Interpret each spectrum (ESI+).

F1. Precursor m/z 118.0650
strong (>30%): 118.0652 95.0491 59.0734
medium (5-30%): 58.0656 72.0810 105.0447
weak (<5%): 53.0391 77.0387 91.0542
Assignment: The ion is C8H8N+. tR 3.4 min.

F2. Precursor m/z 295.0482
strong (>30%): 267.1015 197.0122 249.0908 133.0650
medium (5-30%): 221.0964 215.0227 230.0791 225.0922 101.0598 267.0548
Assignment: Reads as metal adduct ion. This scan alone may not settle the call. tR 3.4 min.

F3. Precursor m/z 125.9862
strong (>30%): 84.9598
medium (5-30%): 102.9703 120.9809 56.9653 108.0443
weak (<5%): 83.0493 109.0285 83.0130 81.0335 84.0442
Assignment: Reads as calcium adduct ion (CaC3H4NO2+). tR 3.5 min.

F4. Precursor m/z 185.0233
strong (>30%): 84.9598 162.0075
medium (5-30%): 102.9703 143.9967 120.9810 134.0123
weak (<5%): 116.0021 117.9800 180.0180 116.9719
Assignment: Reads as calcium adduct ion (CaC5H9N2O3+). tR 3.5 min.

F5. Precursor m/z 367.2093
strong (>30%): 367.2097 [precursor] 251.1254 [C12H20NaO4+]
medium (5-30%): 309.1660 [C15H26NaO5+ (loss of C3H6O)] 293.1372 [C14H22NaO5+ (loss of C4H10O)] 252.1296 126.0915
weak (<5%): 349.1994 [C18H30NaO5+ (loss of H2O)] 265.1418 167.0689 123.0420
Assignment: Ion C18H32NaO6+, likely [M+Na]+ of C18H32O6; structure open. tR 3.5 min.

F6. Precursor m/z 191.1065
strong (>30%): 167.9771 191.1066 [precursor] 163.1118 [C11H15O+ (loss of CO)] 139.9819 145.1010 [C11H13+ (loss of CH2O2)] 173.0964 [C12H13O+ (loss of H2O)] 116.9663
medium (5-30%): 131.0855 [C10H11+ (loss of C2H4O2)] 107.0855 [C8H11+ (loss of C4H4O2)] 121.1012 [C9H13+ (loss of C3H2O2)]
Assignment: The ion is C12H15O2+. tR 3.5 min.

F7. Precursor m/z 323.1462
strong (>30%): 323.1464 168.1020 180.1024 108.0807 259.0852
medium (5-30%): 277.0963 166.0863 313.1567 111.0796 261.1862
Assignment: Tentative composition C15H24NaO6+. This ion alone may not settle the call. Some main peaks are unassigned, so the spectrum may be mixed. tR 3.6 min.

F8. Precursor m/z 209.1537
strong (>30%): 84.9598 99.0440 [C5H7O2+] 109.1012 [C8H13+] 99.0805 [C6H11O+] 153.0911 [C9H13O2+ (loss of C4H8)] 133.1015 [C10H13+ (loss of C3H8O2)] 93.0700 [C7H9+] 143.9969 127.0756 [C7H11O2+ (loss of C6H10)]
medium (5-30%): 102.9701
Assignment: Ion C13H21O2+, likely [M+H]+ of C13H20O2; structure open. tR 3.6 min.

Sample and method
Organism: Homo sapiens
Instrument: Q Exactive
Dilution factor: DF10
Material: feces
Dose: 20 mg feces
Method: C18 RP-UHPLC Q Exactive positive
Title: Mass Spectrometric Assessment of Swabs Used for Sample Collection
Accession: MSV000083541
